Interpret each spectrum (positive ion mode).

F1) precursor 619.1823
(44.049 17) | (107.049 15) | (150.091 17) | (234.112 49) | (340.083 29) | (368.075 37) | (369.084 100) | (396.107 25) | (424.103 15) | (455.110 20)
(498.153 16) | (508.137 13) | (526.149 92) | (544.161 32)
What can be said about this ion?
Low-mass fragments fit 150.091 C9H12NO+, 44.049 C2H6N+. Elutes at 3.7 min.

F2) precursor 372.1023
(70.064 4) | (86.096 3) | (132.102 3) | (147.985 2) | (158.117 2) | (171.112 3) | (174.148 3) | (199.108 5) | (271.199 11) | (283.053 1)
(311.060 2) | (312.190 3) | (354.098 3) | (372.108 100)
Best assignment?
Low-mass fragments fit 86.096 C5H12N+, 70.064 C4H8N+. Elutes at 3.7 min.

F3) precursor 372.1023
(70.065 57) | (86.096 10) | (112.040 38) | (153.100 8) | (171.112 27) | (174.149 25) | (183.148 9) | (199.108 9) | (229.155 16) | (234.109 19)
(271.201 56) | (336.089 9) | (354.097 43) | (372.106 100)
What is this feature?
Low-mass fragments fit 112.040 C5H6NO2+, 86.096 C5H12N+, 70.065 C4H8N+. Elutes at 3.7 min.

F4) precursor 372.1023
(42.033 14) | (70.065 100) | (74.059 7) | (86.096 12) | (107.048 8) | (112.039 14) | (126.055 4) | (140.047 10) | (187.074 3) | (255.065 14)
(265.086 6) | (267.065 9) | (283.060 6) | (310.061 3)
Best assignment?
Low-mass fragments fit 112.039 C5H6NO2+, 86.096 C5H12N+, 74.059 C3H8NO+, 70.065 C4H8N+, 42.033 C2H4N+. Elutes at 3.7 min.

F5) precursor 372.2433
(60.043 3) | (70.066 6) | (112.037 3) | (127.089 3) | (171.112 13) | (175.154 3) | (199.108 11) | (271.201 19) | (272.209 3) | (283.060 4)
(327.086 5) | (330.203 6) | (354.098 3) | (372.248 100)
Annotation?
Low-mass fragments fit 70.066 C4H8N+, 60.043 C2H6NO+. Elutes at 3.7 min.

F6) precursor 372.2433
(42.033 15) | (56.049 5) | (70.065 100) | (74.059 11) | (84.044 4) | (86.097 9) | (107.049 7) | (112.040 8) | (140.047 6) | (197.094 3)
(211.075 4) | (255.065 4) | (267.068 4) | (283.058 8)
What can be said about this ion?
Low-mass fragments fit 112.040 C5H6NO2+, 86.097 C5H12N+, 74.059 C3H8NO+, 70.065 C4H8N+, 56.049 C3H6N+, 42.033 C2H4N+. Elutes at 3.7 min.

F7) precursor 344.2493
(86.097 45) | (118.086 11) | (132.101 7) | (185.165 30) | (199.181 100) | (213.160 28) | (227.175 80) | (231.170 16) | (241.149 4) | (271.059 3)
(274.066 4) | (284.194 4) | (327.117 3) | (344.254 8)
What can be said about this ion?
Low-mass fragments fit 118.086 C5H12NO2+, 86.097 C5H12N+. Elutes at 3.7 min.

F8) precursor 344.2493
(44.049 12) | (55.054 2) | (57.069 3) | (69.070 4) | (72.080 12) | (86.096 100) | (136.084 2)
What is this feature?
Low-mass fragments fit 86.096 C5H12N+, 72.080 C4H10N+, 44.049 C2H6N+. Elutes at 3.7 min.

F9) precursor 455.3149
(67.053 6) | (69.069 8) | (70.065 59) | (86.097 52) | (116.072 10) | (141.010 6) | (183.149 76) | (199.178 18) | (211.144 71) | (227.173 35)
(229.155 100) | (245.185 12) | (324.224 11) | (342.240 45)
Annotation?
Low-mass fragments fit 86.097 C5H12N+, 70.065 C4H8N+, 69.069 C5H9+. Elutes at 3.7 min.

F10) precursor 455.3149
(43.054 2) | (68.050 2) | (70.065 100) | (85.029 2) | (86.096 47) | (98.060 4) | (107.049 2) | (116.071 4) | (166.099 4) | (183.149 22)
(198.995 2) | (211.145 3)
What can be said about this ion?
Low-mass fragments fit 86.096 C5H12N+, 70.065 C4H8N+. Elutes at 3.7 min.

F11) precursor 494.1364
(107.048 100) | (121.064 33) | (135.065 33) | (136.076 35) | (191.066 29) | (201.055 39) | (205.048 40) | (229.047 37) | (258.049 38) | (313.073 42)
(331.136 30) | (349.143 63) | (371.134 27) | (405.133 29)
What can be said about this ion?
Low-mass fragments fit 136.076 C8H10NO+. Elutes at 3.7 min.

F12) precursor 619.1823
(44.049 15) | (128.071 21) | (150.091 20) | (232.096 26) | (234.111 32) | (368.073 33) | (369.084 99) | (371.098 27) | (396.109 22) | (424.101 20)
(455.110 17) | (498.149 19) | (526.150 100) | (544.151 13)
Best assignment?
Precursor loses C2H5NO2 to 544.151. Low-mass fragments fit 44.049 C2H6N+. Elutes at 3.7 min.

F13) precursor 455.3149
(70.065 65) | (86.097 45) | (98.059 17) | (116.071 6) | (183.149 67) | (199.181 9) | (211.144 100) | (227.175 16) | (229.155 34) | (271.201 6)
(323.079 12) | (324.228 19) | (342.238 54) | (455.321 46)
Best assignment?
Low-mass fragments fit 116.071 C5H10NO2+, 86.097 C5H12N+, 70.065 C4H8N+. Elutes at 3.7 min.

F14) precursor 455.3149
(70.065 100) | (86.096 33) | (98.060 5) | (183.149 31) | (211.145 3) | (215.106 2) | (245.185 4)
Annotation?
Low-mass fragments fit 86.096 C5H12N+, 70.065 C4H8N+. Elutes at 3.7 min.

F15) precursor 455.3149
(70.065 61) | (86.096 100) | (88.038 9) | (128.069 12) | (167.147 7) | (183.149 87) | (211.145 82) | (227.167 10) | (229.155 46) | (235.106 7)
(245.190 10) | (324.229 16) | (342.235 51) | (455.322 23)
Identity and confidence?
Low-mass fragments fit 86.096 C5H12N+, 70.065 C4H8N+. Elutes at 3.7 min.

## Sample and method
Organism: Penicillium atrosanguineum
MS platform: 6545 Q-TOF LC/MS
Preparation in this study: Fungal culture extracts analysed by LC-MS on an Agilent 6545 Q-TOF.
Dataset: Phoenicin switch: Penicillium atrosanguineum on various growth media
